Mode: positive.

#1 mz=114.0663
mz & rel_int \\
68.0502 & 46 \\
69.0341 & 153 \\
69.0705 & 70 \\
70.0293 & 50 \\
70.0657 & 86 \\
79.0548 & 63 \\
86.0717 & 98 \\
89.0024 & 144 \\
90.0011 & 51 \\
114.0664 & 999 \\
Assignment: C4H8N3O+; most likely C4H7N3O as [M+H]+. No structure assigned. It comes off at 177 s.

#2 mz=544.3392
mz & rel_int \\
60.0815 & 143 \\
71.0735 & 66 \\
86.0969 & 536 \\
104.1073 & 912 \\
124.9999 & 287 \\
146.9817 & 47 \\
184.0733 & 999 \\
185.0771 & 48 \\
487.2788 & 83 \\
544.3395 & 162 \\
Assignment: A weak lead: LPC 20:4, C28H50NO7P, [M+H]+. It comes off at 180 s.
Assigned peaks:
- 544.3395 C28H51NO7P+ (precursor)
- 184.0733 C5H15NO4P+
- 124.9999 C2H6O4P+
- 104.1073 C5H14NO+
- 86.0969 C5H12N+
- 60.0815 C3H10N+

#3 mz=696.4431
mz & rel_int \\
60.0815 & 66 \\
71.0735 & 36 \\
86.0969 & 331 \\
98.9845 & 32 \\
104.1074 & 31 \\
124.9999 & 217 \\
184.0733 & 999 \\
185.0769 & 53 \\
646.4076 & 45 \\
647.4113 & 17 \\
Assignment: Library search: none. No formula scored well. Small ions: 86.0969 C5H12N+, 60.0815 C3H10N+. It comes off at 180 s.

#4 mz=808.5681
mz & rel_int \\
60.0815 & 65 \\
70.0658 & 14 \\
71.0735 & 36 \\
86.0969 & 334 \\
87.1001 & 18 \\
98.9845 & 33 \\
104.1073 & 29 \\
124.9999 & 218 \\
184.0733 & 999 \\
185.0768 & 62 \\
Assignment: [M+H]+ of C42H82NO11P; a weak lead is CCCCCCCCCCCCCCCC(=O)OCC(COP(=O)([O-])OCC[N+](C)(C)C)OC(=O)CCCCCCCC1OOC(CCCCCCCC)O1 or something close to it. It comes off at 182 s.
Possible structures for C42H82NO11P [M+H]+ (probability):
- CCCCCCCCCCCCCCCC(=O)OCC(COP(=O)([O-])OCC[N+](C)(C)C)OC(=O)CCCCCCCC1OOC(CCCCCCCC)O1 (0.33)
- other (0.67)
Assigned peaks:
- 184.0733 C5H15NO4P+
- 124.9999 C2H6O4P+
- 86.0969 C5H12N+
- 60.0815 C3H10N+

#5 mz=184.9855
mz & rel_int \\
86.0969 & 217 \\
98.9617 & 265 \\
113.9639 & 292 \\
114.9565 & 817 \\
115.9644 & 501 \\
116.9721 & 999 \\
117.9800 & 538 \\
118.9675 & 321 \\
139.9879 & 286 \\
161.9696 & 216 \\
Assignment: Reads as inorganic or metal-containing ion. It comes off at 182 s.

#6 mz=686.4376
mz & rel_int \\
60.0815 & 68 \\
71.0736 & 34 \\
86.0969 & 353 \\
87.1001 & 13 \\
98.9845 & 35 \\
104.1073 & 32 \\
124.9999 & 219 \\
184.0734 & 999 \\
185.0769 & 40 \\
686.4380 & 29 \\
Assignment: Tentative composition C36H65NO9P+. It comes off at 182 s.
Assigned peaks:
- 686.4380 C36H65NO9P+ (precursor)
- 184.0734 C5H15NO4P+
- 124.9999 C2H6O4P+
- 86.0969 C5H12N+
- 60.0815 C3H10N+

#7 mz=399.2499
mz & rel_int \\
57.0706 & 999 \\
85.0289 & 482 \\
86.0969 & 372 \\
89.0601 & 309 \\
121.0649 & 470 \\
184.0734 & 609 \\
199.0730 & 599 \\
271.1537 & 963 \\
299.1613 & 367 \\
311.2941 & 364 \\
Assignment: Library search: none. No formula scored well. Small ions: 121.0649 C8H9O+, 89.0601 C4H9O2+, 86.0969 C5H12N+, 85.0289 C4H5O2+, 57.0706 C4H9+. Possible markers: 89.0601 (polyethylene glycol unit). It comes off at 179 s.

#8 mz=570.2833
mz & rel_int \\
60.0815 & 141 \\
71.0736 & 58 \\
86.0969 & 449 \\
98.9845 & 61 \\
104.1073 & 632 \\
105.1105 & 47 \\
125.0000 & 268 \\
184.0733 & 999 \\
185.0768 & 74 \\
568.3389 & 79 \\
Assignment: A weak lead: LPS 22:6, C28H44NO9P, [M+H]+. A better scan would help confirm this. It comes off at 180 s.
Assigned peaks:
- 184.0733 C5H15NO4P+
- 125.0000 C2H6O4P+
- 104.1073 C5H14NO+
- 98.9845 H4O4P+
- 86.0969 C5H12N+
- 60.0815 C3H10N+

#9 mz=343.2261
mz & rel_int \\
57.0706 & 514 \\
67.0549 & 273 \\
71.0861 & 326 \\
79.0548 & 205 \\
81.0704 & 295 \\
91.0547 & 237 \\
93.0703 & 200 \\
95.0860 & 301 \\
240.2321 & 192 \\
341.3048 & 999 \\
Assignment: Ion formula C22H31O3+; adduct and structure open. It comes off at 181 s.
Assigned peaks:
- 95.0860 C7H11+
- 93.0703 C7H9+
- 91.0547 C7H7+
- 81.0704 C6H9+
- 79.0548 C6H7+
- 71.0861 C5H11+
- 67.0549 C5H7+
- 57.0706 C4H9+

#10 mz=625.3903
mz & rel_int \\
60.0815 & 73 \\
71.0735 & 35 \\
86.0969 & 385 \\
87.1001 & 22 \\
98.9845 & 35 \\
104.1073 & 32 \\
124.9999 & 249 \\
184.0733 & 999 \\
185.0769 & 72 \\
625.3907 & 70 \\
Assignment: A weak lead: PC 22:1;O2, C30H58NO10P, [M+H]+. The selected precursor is its M+1 isotope peak. It comes off at 177 s.

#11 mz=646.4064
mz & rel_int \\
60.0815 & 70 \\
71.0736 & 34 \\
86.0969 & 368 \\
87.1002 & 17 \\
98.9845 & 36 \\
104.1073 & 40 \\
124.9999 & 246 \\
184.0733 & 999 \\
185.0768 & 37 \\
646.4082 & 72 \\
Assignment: Tentative composition C33H61NO9P+. It comes off at 178 s.
Assigned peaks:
- 646.4082 C33H61NO9P+ (precursor)
- 184.0733 C5H15NO4P+
- 124.9999 C2H6O4P+
- 86.0969 C5H12N+
- 60.0815 C3H10N+

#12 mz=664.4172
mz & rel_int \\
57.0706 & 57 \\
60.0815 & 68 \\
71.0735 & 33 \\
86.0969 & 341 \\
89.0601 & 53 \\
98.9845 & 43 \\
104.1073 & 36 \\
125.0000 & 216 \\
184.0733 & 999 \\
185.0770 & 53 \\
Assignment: Tentative composition C33H63NO10P+. It comes off at 181 s.
Assigned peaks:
- 184.0733 C5H15NO4P+
- 125.0000 C2H6O4P+
- 98.9845 H4O4P+
- 89.0601 C4H9O2+
- 86.0969 C5H12N+
- 60.0815 C3H10N+
- 57.0706 C4H9+

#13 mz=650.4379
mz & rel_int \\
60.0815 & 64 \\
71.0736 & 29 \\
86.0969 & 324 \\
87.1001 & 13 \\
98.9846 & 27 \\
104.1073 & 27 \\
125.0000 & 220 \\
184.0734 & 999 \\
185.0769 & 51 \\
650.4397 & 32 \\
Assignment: Probably PC 25:1;O, C33H65NO9P, as [M]+. It comes off at 181 s.
Assigned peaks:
- 650.4397 C33H65NO9P+ (precursor)
- 184.0734 C5H15NO4P+
- 125.0000 C2H6O4P+
- 86.0969 C5H12N+
- 60.0815 C3H10N+

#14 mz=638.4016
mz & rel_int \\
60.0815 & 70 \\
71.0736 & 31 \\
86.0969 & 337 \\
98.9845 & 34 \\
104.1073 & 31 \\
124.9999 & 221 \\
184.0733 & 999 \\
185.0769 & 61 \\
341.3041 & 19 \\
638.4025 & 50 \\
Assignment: A weak lead: PC 23:1;O2, C31H60NO10P, [M+H]+. It comes off at 178 s.
Assigned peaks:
- 638.4025 C31H61NO10P+ (precursor)
- 184.0733 C5H15NO4P+
- 124.9999 C2H6O4P+
- 86.0969 C5H12N+
- 60.0815 C3H10N+

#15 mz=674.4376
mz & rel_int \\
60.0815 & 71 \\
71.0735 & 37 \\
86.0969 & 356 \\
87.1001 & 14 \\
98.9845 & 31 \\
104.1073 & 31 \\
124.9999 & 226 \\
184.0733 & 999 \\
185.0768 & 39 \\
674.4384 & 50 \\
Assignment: Tentative composition C35H65NO9P+. Likely class: Glycerophospholipids. It comes off at 183 s.
Assigned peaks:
- 674.4384 C35H65NO9P+ (precursor)
- 184.0733 C5H15NO4P+
- 124.9999 C2H6O4P+
- 86.0969 C5H12N+
- 60.0815 C3H10N+

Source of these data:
Organism or sample type: Mus musculus
Instrument: Q Exactive
Extract: methanol-water (1:1)
Material: heart slices
Latitude and longitude as deposited: 35.19 N, 97.44 W
Method: C8 column, positive mode, Q Exactive
Dataset: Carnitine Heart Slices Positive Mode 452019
